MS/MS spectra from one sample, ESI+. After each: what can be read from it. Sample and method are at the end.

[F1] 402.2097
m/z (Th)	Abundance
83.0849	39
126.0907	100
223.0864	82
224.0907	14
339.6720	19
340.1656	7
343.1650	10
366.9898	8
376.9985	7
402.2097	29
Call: Low-mass fragments fit 126.0907 C7H12NO+, 83.0849 C6H11+. RT = 4.3 min

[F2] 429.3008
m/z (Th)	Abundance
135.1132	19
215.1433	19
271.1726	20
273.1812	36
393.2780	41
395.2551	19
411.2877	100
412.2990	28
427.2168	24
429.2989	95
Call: Ion formula probably C27H41O4+. This scan alone may not settle the call. RT = 4.5 min

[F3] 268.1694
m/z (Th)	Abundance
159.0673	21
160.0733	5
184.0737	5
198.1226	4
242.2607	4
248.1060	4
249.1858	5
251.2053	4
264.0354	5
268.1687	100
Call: Ion formula probably C18H22NO+. RT = 4.8 min

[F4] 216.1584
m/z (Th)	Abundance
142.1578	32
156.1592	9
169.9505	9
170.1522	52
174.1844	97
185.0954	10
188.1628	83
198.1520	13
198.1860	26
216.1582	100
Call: Ion C11H22NO3+, likely [M+H]+ of C11H21NO3; structure open. This scan alone may not settle the call. Estimated probability 0.81. RT = 4.7 min.
Fragment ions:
m/z 142.1578 C9H20N+
m/z 170.1522 C10H20NO+
m/z 188.1628 C10H22NO2+
m/z 216.1582 precursor

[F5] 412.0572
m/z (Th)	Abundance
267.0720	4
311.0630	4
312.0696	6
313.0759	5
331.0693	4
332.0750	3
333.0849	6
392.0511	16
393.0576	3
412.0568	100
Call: Composition C17H13F3N3O4S+; not identified further. Likely class: Azoles. Estimated probability 1.00. RT = 4.7 min.
Fragment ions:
m/z 311.0630 C14H10F3N2O3+
m/z 331.0693 C17H13F2N2OS+
m/z 332.0750 C17H11F3N2O2+•
m/z 393.0576 C17H13F2N3O4S+•
m/z 412.0568 precursor

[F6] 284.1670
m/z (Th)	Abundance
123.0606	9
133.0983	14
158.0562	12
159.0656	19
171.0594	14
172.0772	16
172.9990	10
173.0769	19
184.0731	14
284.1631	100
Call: No annotation. RT = 4.9 min

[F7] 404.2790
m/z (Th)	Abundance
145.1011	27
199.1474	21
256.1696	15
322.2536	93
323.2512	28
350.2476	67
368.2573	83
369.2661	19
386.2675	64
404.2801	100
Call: Composition C24H38NO4+; not identified further. RT = 5.0 min

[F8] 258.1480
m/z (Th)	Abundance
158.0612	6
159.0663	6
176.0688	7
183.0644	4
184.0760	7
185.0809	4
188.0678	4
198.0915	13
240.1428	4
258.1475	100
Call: Unknown. RT = 4.7 min

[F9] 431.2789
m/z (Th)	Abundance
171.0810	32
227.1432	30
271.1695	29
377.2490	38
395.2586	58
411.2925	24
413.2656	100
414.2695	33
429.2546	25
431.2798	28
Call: Composition C26H39O5+; not identified further. RT = 4.5 min

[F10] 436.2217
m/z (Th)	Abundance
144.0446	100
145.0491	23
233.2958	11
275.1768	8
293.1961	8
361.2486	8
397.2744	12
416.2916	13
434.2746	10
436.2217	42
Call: Ion formula probably C25H30N3O4+. This scan alone may not settle the call. Estimated probability 0.86. RT = 4.3 min.
Fragment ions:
m/z 144.0446 C9H6NO+
m/z 436.2217 precursor

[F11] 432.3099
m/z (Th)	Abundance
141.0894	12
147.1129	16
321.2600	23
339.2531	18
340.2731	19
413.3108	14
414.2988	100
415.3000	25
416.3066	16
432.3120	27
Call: Composition C26H42NO4+; not identified further. RT = 4.6 min

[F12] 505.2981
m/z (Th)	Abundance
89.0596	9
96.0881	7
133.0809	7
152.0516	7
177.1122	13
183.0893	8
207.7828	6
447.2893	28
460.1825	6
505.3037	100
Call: Low-mass fragments fit 89.0596 C4H9O2+. Commonly read as 89.0596 (polyethylene glycol unit), though other structures fit. RT = 4.4 min

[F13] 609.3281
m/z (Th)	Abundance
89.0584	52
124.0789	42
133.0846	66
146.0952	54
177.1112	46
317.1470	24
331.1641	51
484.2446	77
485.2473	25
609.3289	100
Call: Ion C33H45N4O7+, likely [M+H]+ of C33H44N4O7; structure open. This scan alone may not settle the call. Estimated probability 0.71. RT = 4.6 min.
Fragment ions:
m/z 146.0952 C10H12N+
m/z 331.1641 C18H23N2O4+
m/z 484.2446 C31H34NO4+
m/z 609.3289 precursor

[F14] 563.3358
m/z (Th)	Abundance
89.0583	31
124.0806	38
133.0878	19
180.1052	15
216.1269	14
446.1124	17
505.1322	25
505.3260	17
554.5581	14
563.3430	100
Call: No annotation. RT = 4.7 min

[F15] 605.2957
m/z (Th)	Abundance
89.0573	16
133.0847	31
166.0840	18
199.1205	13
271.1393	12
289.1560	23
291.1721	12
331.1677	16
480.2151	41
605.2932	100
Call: Ion C33H41N4O7+, likely [M+H]+ of C33H40N4O7; structure open. This scan alone may not settle the call. Estimated probability 0.70. RT = 4.6 min.
Fragment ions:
m/z 166.0840 C7H10N4O+•
m/z 271.1393 C11H19N4O4+
m/z 289.1560 C19H19N3+•
m/z 291.1721 C19H21N3+•
m/z 331.1677 C23H23O2+
m/z 480.2151 C31H30NO4+
m/z 605.2932 precursor

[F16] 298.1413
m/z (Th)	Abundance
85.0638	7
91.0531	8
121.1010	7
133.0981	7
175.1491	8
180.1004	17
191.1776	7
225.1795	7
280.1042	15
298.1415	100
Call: Ion formula probably C16H21NNaO3+. Another ion of the same compound would help confirm this. RT = 5.0 min

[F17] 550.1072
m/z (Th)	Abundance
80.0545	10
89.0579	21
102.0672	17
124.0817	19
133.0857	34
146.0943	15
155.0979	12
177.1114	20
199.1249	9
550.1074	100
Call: Low-mass fragments fit 133.0857 C6H13O3+. Commonly read as 133.0857 (polyethylene glycol unit), though other structures fit. RT = 4.5 min

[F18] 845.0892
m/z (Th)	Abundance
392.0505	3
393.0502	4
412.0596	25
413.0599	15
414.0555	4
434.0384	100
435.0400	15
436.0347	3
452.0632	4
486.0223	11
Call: Ion formula probably C34H24F6N6NaO8S2+. Estimated probability 0.76. RT = 4.7 min

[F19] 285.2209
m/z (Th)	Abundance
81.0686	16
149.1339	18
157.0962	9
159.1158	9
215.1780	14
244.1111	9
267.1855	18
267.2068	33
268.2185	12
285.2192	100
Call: Ion formula probably C20H29O+. RT = 4.5 min

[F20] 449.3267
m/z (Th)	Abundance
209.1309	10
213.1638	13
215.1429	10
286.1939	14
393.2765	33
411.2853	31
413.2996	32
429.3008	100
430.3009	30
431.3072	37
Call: Ion formula probably C27H45O5+. This scan alone may not settle the call. RT = 5.1 min

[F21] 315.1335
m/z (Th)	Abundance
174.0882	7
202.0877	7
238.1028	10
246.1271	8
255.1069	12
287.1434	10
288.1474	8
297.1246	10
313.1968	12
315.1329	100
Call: Ion formula probably C17H19N2O4+. RT = 4.3 min

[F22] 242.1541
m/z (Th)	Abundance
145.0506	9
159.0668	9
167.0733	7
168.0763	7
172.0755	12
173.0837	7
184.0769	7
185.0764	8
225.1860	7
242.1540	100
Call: Not annotated. RT = 4.7 min

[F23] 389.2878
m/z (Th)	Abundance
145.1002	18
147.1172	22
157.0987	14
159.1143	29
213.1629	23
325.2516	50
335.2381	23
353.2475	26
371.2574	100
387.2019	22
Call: Low-mass fragments fit 145.1002 C11H13+. RT = 4.8 min

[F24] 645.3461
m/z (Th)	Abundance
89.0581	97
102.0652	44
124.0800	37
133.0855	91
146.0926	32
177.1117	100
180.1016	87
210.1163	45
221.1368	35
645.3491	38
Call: Low-mass fragments fit 133.0855 C6H13O3+. Commonly read as 133.0855 (polyethylene glycol unit), though other structures fit. RT = 4.5 min

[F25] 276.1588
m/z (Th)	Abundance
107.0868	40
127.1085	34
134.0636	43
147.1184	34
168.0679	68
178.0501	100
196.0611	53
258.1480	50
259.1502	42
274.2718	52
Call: Ion formula probably C16H22NO3+. RT = 5.0 min

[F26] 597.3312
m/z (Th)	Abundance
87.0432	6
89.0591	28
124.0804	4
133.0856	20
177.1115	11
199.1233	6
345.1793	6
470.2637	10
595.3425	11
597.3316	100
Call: Low-mass fragments fit 133.0856 C6H13O3+, 89.0591 C4H9O2+, 87.0432 C4H7O2+. Commonly read as 133.0856 (polyethylene glycol unit), 89.0591 (polyethylene glycol unit), though other structures fit. RT = 4.6 min

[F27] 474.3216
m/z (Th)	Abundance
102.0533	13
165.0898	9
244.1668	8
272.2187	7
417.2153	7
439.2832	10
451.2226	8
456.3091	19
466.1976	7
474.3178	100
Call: Ion formula probably C28H44NO5+. This scan alone may not settle the call. RT = 4.8 min

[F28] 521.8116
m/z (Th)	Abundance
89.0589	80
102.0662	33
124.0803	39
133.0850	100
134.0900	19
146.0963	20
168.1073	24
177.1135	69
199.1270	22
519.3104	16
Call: Low-mass fragments fit 146.0963 C10H12N+, 133.0850 C6H13O3+, 102.0662 C3H8N3O+, 89.0589 C4H9O2+. Commonly read as 133.0850 (polyethylene glycol unit), 89.0589 (polyethylene glycol unit), though other structures fit. RT = 4.2 min

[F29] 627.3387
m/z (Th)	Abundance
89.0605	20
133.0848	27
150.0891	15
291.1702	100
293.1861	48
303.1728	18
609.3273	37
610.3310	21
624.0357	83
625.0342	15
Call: Ion C33H47N4O8+, likely [M+H]+ of C33H46N4O8; structure open. RT = 4.1 min

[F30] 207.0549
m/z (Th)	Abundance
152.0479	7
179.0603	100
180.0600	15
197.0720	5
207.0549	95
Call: Composition C13H7N2O+; not identified further. This scan alone may not settle the call. Estimated probability 0.98. RT = 4.1 min.
Fragment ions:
m/z 152.0479 C11H6N+
m/z 179.0603 C12H7N2+
m/z 207.0549 precursor

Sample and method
Organism or sample type: Homo sapiens
Instrument: maXis
Study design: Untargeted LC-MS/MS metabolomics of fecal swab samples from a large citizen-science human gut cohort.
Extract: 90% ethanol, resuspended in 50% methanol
Clinical group: unhealthy (not otherwise specified)
Material: feces
Dataset: AmericanGut3K dataset
Keywords: Fecal
